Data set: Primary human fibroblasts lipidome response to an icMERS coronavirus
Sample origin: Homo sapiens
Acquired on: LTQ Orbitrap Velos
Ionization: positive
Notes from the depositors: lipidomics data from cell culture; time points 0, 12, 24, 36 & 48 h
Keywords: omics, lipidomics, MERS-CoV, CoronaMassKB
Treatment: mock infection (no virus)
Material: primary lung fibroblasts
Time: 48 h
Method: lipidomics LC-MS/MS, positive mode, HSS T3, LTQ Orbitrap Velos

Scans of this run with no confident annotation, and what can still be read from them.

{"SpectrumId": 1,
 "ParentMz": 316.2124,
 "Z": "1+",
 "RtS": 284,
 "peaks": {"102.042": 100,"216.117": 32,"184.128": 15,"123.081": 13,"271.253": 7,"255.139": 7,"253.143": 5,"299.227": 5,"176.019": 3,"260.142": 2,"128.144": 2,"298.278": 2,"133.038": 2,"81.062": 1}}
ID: The ion is C16H30NO5+. A better scan would help confirm this. Some main peaks are unassigned, so the spectrum may be mixed.

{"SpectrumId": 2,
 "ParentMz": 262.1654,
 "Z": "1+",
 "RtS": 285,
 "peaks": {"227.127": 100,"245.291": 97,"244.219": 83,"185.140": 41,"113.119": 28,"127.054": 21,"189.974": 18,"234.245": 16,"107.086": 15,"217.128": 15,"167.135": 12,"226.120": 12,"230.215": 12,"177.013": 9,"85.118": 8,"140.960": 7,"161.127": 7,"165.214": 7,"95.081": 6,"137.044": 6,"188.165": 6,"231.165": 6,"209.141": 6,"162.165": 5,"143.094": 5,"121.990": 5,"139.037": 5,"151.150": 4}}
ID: No confident formula. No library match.

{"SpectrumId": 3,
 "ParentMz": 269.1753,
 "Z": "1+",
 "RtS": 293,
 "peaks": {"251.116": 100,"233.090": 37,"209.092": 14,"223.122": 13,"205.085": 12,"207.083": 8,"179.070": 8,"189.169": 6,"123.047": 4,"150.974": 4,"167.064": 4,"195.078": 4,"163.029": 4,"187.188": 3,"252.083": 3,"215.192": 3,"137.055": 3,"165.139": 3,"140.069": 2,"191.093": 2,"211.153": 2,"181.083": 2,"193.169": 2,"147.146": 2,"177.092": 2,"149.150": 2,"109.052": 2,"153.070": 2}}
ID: The ion is C15H25O4+. A better scan would help confirm this. Some main peaks are unassigned, so the spectrum may be mixed.

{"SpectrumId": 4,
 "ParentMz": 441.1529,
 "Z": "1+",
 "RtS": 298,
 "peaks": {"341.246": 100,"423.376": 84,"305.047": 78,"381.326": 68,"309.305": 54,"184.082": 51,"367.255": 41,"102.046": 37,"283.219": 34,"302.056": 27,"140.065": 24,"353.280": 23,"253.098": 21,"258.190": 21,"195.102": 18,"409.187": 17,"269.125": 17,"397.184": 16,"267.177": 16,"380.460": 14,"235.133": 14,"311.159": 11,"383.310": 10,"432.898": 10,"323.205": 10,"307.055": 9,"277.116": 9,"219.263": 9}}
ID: Ion formula probably C22H26NaO8+. A better scan would help confirm this. Some main peaks are unassigned, so the spectrum may be mixed.

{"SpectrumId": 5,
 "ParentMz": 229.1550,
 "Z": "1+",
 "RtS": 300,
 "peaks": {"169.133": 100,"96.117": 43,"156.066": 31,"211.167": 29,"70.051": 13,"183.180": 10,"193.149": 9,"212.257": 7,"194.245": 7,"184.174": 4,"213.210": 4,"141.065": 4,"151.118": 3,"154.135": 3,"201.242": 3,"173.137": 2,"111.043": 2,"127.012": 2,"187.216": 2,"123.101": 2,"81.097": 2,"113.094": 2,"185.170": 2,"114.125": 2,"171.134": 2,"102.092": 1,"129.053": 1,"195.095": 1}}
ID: Losses from the precursor: C2H4O2 to 169.133. Main product ions: 169.133 C9H17N2O+, 156.066 C7H10NO3+. Ion formula probably C11H21N2O3+. Confidence 0.59.

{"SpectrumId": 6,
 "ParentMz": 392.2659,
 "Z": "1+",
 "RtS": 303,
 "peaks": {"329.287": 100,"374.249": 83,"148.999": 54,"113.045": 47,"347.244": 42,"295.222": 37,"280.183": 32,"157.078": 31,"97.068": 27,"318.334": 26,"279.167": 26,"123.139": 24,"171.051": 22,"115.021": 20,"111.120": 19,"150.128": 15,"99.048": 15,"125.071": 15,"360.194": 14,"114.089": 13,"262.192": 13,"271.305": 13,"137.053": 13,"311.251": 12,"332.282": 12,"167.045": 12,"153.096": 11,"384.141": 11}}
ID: Losses from the precursor: CH3NO to 347.244. Fragments with one fitting formula: 150.128 C10H16N+. No confident formula. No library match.

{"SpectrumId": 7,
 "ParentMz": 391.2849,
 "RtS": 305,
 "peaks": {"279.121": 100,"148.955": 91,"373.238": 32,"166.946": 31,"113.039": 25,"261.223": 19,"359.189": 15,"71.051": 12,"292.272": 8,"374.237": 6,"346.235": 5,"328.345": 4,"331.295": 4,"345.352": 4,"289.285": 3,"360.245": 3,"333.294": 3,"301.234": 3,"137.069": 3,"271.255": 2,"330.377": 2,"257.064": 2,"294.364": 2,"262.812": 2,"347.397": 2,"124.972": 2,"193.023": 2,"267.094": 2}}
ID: Fragment formulas: 261.223 C18H29O+, 113.039 C9H5+. Ion formula probably C24H39O4+. Some main peaks are unassigned, so the spectrum may be mixed.

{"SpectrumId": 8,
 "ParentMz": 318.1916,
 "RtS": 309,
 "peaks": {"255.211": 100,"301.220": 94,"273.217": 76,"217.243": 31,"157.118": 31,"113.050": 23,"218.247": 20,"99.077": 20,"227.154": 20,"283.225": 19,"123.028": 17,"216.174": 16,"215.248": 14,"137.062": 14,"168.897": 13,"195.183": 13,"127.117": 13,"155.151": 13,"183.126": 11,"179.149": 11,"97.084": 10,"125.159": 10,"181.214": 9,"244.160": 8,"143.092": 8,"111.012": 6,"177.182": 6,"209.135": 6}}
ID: Ion formula probably C15H28NO6+. A better scan would help confirm this. Some main peaks are unassigned, so the spectrum may be mixed.

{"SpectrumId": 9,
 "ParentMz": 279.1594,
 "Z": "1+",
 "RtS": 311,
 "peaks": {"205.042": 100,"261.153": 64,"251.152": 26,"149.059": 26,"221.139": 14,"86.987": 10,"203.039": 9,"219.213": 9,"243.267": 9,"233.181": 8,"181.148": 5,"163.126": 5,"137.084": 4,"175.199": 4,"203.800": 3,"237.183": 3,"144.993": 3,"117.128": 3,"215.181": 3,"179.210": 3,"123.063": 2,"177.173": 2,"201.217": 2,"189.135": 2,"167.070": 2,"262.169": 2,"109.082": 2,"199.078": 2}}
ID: Ion formula probably C16H23O4+. Some main peaks are unassigned, so the spectrum may be mixed.

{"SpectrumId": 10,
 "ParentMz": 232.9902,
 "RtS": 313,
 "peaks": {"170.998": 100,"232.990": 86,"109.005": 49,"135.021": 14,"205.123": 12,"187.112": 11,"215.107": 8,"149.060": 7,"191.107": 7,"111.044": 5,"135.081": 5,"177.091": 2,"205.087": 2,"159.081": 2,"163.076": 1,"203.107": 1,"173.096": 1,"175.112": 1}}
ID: Ion formula probably C6H12Cl2O3P+. Confidence 0.61.
Possible structures for C6H11Cl2O3P [M+H]+ (probability): 1-chloro-2-[2-chloroethoxy(ethenyl)phosphoryl]oxyethane, C=CP(=O)(OCCCl)OCCCl 44% | not listed 56%

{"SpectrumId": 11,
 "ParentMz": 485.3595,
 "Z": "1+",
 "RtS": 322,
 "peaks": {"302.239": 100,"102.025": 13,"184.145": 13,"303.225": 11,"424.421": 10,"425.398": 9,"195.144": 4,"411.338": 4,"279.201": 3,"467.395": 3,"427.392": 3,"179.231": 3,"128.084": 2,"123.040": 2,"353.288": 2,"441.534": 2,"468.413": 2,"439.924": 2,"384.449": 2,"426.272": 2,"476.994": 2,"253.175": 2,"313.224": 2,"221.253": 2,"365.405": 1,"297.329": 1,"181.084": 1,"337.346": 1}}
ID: The ion is C26H49N2O6+. A better scan would help confirm this.

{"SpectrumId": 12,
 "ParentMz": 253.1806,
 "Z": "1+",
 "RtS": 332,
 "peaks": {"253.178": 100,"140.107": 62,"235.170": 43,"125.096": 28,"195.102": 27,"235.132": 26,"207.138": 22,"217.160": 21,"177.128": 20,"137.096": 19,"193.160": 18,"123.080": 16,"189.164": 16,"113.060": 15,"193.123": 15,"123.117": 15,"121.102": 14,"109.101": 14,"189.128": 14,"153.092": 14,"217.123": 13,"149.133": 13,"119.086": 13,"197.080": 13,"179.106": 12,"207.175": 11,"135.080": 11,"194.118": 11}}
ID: Losses from the precursor: H2O to 235.170, 2 H2O to 217.160, C2H6O to 207.138, C2H4O2 to 193.160. C15H25O3+; most likely C15H24O3 as [M+H]+. No structure assigned. Confidence 0.91.

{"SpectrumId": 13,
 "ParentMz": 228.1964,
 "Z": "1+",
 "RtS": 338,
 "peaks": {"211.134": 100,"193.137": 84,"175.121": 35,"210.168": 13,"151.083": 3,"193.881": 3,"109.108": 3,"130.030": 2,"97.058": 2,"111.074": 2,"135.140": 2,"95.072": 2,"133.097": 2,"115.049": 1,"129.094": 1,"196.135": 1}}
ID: Ion formula probably C13H26NO2+. A better scan would help confirm this. Some main peaks are unassigned, so the spectrum may be mixed.

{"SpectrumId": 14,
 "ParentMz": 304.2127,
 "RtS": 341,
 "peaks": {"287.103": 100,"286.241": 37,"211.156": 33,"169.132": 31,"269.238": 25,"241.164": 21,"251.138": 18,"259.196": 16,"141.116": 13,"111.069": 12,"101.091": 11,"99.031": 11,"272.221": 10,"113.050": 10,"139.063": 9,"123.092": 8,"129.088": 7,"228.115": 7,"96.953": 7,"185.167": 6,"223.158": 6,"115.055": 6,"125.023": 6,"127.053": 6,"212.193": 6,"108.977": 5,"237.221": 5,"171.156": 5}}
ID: Fragments with one fitting formula: 123.092 C7H11N2+. No confident formula. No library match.

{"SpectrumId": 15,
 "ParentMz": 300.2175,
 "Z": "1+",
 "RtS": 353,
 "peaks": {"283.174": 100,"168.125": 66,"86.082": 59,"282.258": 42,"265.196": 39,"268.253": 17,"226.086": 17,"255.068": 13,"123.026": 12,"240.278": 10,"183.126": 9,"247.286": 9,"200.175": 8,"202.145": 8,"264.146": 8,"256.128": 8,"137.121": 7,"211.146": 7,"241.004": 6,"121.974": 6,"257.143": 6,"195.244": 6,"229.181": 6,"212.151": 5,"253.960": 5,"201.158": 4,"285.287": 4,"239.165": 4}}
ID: Ion formula probably C16H30NO4+. A better scan would help confirm this. Some main peaks are unassigned, so the spectrum may be mixed.
